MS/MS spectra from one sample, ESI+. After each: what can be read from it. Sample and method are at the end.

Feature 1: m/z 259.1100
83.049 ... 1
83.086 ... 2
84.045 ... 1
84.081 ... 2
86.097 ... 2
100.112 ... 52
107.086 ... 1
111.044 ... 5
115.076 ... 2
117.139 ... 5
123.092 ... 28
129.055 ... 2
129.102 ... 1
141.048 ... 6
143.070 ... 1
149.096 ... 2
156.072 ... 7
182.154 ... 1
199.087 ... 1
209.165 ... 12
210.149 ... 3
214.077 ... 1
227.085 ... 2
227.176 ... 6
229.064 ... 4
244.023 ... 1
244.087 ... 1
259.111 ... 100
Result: Low-mass fragments fit 123.092 C7H11N2+, 117.139 C6H17N2+, 111.044 C6H7O2+, 100.112 C6H14N+. Elutes at 3.0 min.

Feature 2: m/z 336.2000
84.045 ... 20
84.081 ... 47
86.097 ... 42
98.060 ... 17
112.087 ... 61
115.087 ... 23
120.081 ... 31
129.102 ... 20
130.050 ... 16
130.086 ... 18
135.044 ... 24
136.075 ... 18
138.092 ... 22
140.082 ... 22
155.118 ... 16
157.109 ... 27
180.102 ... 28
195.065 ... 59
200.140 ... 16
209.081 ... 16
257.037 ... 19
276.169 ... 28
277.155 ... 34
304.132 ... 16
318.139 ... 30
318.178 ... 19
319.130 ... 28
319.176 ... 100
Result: Best ion formula, uncertain: C13H31NNaO7+. Another ion of the same compound would help confirm this. Elutes at 2.8 min.

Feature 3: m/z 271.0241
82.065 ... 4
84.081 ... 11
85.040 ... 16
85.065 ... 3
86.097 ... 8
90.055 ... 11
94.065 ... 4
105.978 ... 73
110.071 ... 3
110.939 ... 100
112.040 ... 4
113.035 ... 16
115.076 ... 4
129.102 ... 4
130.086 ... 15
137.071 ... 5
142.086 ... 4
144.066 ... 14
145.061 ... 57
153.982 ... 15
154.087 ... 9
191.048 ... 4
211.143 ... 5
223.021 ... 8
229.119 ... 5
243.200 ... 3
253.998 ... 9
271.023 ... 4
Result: Likely formula C7H14N2O3S3 ([M+H]+, ion C7H15N2O3S3+). Class: Carboxylic acids and derivatives. Elutes at 3.2 min.
Possible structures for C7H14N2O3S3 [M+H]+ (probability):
COC(=O)CNC(=O)C(N)CSSSC (in silico), p=8%
CSSSCC(N)C(=O)NC(C)C(=O)O (in silico), p=4%
not listed, p=88%
Annotated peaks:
84.081 C5H10N+
85.040 C3H5N2O+
86.097 C5H12N+
90.055 C3H8NO2+
105.978 C2H4NS2+
113.035 C4H5N2O2+
130.086 C6H12NO2+
137.071 C7H9N2O+
142.086 C7H12NO2+
144.066 C6H10NO3+
145.061 C5H9N2O3+
153.982 C3H8NS3+
191.048 C6H11N2O3S+ (loss of CH4S2)
223.021 C6H11N2O3S2+ (loss of CH4S)
253.998 C7H12NO3S3+ (loss of NH3)
271.023 precursor

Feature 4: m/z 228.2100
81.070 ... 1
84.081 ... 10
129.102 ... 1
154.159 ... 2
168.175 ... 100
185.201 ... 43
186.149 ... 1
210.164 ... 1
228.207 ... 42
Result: Likely formula C12H25N3O ([M+H]+, ion C12H26N3O+). Elutes at 2.7 min.
Annotated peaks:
84.081 C5H10N+
168.175 C11H22N+ (loss of CH4N2O)
185.201 C11H25N2+ (loss of HNCO)
228.207 precursor

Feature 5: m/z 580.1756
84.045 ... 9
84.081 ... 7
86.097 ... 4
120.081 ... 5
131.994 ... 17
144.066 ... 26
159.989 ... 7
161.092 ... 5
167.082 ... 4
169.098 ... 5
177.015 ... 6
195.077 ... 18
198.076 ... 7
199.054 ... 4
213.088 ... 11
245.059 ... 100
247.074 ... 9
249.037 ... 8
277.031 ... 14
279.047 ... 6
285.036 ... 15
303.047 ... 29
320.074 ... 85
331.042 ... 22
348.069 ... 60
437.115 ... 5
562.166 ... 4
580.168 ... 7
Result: Low-mass fragments fit 169.098 C8H13N2O2+, 144.066 C6H10NO3+, 120.081 C8H10N+, 84.081 C5H10N+, 84.045 C4H6NO+. Elutes at 3.0 min.

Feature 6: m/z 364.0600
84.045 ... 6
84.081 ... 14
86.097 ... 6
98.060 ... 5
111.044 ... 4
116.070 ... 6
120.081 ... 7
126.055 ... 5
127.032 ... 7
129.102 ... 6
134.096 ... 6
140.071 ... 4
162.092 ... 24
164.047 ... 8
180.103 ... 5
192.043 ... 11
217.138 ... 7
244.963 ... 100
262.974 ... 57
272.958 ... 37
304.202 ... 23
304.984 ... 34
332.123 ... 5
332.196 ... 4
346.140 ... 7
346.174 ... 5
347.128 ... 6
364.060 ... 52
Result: Low-mass fragments fit 134.096 C9H12N+, 129.102 C6H13N2O+, 120.081 C8H10N+, 116.070 C5H10NO2+, 86.097 C5H12N+, 84.081 C5H10N+, 84.045 C4H6NO+. Elutes at 2.7 min.

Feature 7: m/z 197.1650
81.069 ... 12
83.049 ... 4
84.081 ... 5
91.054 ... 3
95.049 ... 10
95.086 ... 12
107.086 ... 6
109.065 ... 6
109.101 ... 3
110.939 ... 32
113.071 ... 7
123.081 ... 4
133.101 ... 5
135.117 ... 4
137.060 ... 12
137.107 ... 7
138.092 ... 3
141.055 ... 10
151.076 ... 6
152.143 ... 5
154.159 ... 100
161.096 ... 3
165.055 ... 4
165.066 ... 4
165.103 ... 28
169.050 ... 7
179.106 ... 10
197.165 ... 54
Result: Best ion formula, uncertain: C11H21N2O+. Elutes at 3.2 min.
Annotated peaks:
81.069 C6H9+
84.081 C5H10N+
95.049 C6H7O+
95.086 C7H11+
107.086 C8H11+ (loss of C3H10N2O)
109.065 C7H9O+ (loss of C4H12N2)
113.071 C5H9N2O+ (loss of C6H12)
123.081 C8H11O+ (loss of C3H10N2)
133.101 C10H13+ (loss of CH8N2O)
137.107 C8H13N2+ (loss of C3H8O)
152.143 C10H18N+ (loss of CH3NO)
154.159 C10H20N+ (loss of HNCO)
197.165 precursor

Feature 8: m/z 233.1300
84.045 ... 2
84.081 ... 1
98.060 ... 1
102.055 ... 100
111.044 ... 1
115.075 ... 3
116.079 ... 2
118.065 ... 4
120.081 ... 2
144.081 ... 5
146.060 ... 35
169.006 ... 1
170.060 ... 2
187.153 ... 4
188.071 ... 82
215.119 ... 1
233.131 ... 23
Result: Losses from the precursor: C2H7N to 188.071. Low-mass fragments fit 144.081 C10H10N+, 102.055 C4H8NO2+. Elutes at 3.0 min.

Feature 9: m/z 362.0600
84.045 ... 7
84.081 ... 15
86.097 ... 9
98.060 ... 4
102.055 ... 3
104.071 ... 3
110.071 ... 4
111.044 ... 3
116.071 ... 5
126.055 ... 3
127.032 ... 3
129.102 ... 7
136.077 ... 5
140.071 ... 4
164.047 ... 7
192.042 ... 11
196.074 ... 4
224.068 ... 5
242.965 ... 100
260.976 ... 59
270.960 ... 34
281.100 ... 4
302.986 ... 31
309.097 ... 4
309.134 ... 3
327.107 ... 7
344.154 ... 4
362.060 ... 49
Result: Losses from the precursor: C3H9N to 302.986. Low-mass fragments fit 129.102 C6H13N2O+, 116.071 C5H10NO2+, 86.097 C5H12N+, 84.081 C5H10N+, 84.045 C4H6NO+. Elutes at 2.7 min.

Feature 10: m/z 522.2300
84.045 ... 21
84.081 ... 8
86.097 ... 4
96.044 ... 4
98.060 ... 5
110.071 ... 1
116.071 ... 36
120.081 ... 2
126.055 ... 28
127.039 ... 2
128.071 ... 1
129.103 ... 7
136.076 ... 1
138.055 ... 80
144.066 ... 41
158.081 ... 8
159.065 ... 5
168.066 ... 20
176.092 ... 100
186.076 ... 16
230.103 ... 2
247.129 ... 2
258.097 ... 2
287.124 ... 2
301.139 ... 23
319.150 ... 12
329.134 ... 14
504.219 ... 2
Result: Tentatively COC(=O)CCC(NC(=O)C(C)NC(=O)C(C)OC1C(O)C(CO)OC(O)C1NC(C)=O)C(=O)OC or a related isomer (C21H35N3O12, [M+H]+). Elutes at 3.3 min.
Annotated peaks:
84.045 C4H6NO+
84.081 C5H10N+
86.097 C5H12N+
96.044 C5H6NO+
98.060 C5H8NO+
116.071 C5H10NO2+
126.055 C6H8NO2+
129.103 C6H13N2O+
138.055 C7H8NO2+
144.066 C6H10NO3+
158.081 C7H12NO3+
159.065 C7H11O4+
168.066 C8H10NO3+
176.092 C7H14NO4+
186.076 C8H12NO4+
301.139 C13H21N2O6+
319.150 C13H23N2O7+
329.134 C14H21N2O7+

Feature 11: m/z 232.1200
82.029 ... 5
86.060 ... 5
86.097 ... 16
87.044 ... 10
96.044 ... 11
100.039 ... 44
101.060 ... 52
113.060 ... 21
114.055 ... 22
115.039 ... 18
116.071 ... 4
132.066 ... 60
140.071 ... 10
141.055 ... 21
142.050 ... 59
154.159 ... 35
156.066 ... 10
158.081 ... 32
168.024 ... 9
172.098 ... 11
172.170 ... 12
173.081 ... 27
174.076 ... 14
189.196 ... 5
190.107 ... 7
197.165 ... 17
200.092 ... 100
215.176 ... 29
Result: Losses from the precursor: C2H4O2 to 172.098. Low-mass fragments fit 174.076 C7H12NO4+, 173.081 C8H13O4+, 158.081 C7H12NO3+, 156.066 C7H10NO3+, 142.050 C6H8NO3+, 141.055 C7H9O3+, 140.071 C7H10NO2+, 132.066 C5H10NO3+, 115.039 C5H7O3+, 114.055 C5H8NO2+, 113.060 C6H9O2+, 101.060 C5H9O2+, 100.039 C4H6NO2+, 96.044 C5H6NO+, 87.044 C4H7O2+, 86.097 C5H12N+, 86.060 C4H8NO+. Often a marker: 86.097 (leucine or isoleucine immonium); isomers are possible. Elutes at 3.3 min.

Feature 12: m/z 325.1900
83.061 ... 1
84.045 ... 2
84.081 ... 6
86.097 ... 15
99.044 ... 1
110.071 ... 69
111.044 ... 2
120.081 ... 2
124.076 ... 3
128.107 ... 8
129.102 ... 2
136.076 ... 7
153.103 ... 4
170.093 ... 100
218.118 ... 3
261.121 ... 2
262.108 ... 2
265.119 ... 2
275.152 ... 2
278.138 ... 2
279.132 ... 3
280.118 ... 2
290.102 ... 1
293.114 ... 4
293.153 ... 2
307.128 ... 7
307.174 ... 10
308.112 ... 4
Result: Low-mass fragments fit 136.076 C8H10NO+, 128.107 C7H14NO+, 110.071 C5H8N3+, 86.097 C5H12N+, 84.081 C5H10N+. Often a marker: 110.071 (histidine immonium); isomers are possible. Elutes at 2.9 min.

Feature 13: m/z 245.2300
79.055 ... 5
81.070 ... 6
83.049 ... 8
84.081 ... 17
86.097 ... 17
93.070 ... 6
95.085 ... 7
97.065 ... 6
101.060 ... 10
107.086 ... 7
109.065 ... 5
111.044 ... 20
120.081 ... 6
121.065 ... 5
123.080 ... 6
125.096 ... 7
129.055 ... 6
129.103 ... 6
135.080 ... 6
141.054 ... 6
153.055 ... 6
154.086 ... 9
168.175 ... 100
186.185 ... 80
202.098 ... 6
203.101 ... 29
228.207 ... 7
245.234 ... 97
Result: No confident match or formula. Elutes at 3.2 min.

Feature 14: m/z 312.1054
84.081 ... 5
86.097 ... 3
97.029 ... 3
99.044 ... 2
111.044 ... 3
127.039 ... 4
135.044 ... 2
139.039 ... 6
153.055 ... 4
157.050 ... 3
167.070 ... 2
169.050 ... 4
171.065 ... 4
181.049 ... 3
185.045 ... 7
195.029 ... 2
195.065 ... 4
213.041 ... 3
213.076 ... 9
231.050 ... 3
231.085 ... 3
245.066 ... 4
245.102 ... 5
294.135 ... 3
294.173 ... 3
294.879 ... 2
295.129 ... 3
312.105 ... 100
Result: Best ion formula, uncertain: C12H19NNaO7+. Another ion of the same compound would help confirm this. Elutes at 2.6 min.
Annotated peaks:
84.081 C5H10N+
86.097 C5H12N+
97.029 C5H5O2+
99.044 C5H7O2+
111.044 C6H7O2+
127.039 C6H7O3+
135.044 C8H7O2+
139.039 C7H7O3+
153.055 C8H9O3+
157.050 C7H9O4+
167.070 C9H11O3+
169.050 C8H9O4+
171.065 C8H11O4+
181.049 C9H9O4+
185.045 C8H9O5+
195.029 C9H7O5+
195.065 C10H11O4+
213.076 C10H13O5+ (loss of C2H6NNaO2)
231.050 C9H11O7+ (loss of C3H8NNa)
245.066 C10H13O7+ (loss of C2H6NNa)
245.102 C11H17O6+ (loss of CH2NNaO)
312.105 precursor

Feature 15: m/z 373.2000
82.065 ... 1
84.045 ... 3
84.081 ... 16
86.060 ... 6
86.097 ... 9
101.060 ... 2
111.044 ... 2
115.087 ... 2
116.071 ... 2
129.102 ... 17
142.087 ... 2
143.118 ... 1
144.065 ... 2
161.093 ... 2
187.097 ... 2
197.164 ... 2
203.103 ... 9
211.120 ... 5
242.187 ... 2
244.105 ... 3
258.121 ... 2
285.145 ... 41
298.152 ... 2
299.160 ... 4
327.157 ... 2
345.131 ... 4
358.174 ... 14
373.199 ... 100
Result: Low-mass fragments fit 144.065 C6H10NO3+, 129.102 C6H13N2O+, 101.060 C5H9O2+, 86.097 C5H12N+, 86.060 C4H8NO+, 84.081 C5H10N+, 84.045 C4H6NO+. Often a marker: 86.097 (leucine or isoleucine immonium), 84.081 (lysine or pipecolate immonium); isomers are possible. Elutes at 2.7 min.

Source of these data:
Source given for the study: environmental samples
Acquired on: Q Exactive
Study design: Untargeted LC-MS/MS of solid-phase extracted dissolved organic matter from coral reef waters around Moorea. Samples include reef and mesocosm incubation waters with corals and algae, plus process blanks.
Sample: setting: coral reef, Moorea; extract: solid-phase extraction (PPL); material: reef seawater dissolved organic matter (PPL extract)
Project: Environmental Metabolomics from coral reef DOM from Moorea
